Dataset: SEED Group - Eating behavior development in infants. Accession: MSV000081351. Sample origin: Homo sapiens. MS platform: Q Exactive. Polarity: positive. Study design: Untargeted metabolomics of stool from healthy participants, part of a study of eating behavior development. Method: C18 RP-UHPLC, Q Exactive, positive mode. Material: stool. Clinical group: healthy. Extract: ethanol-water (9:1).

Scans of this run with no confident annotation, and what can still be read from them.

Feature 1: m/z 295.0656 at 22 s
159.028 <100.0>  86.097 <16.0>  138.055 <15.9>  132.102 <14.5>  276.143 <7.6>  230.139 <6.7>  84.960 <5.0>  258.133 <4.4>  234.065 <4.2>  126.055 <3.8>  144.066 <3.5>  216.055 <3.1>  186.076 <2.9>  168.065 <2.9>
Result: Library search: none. No formula scored well. Low-mass fragments fit 138.055 C7H8NO2+, 86.097 C5H12N+.

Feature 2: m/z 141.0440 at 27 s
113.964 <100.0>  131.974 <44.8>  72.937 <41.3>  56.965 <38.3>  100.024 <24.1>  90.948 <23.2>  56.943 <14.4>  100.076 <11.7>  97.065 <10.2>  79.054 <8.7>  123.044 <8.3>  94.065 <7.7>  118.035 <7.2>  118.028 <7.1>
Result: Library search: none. No formula scored well.

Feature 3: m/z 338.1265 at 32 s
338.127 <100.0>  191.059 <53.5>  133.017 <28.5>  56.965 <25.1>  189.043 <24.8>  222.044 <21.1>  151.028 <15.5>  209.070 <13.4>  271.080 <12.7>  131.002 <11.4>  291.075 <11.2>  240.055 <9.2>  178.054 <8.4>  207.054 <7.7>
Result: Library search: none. No formula scored well.
